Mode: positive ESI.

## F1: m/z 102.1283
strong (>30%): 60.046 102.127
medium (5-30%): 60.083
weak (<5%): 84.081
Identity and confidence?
Ion formula probably C6H16N+. Elutes at 5.5 min.

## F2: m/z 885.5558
strong (>30%): 625.519 827.546
medium (5-30%): 803.540 [C43H80O11P+] 768.466 339.289 [C21H39O3+] 826.548 809.604 644.476
weak (<5%): 868.534 627.545 744.483 809.568 835.530 184.069 283.020 754.552
Best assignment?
Ion C47H82O13P+, likely [M+H]+ of C47H81O13P; structure open. (p = 0.79). Elutes at 5.6 min.

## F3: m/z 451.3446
strong (>30%): 409.333 [C25H45O4+] 391.322 [C25H43O3+] 177.090 [C11H13O2+]
medium (5-30%): 165.089 373.311 [C25H41O2+] 151.074 [C9H11O2+] 279.195 [C17H27O3+] 293.211 [C18H29O3+] 265.179 [C16H25O3+] 321.244 [C20H33O3+] 251.164 [C15H23O3+] 179.106 [C11H15O2+] 307.226 [C19H31O3+] 191.105 205.124 335.252 355.300 [C25H39O+] 219.138 [C14H19O2+] 71.087 163.074 [C10H11O2+] 261.186 [C17H25O2+] 207.139 [C13H19O2+] 233.160 195.103 [C11H15O3+] 59.061 275.198 215.140 303.235 57.071 289.216 [C19H29O2+] 317.248 [C21H33O2+] 237.146 155.179 [C11H23+] 85.101 [C6H13+] 247.162 317.270 [C18H37O4+]
Which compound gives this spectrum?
Ion formula probably C27H47O5+. (p = 0.63). Elutes at 5.5 min.

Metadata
Organism: Mus musculus
Time: 24 weeks of age
Treatment: control diet
Strain: C57BL/6
Material: plasma
Study: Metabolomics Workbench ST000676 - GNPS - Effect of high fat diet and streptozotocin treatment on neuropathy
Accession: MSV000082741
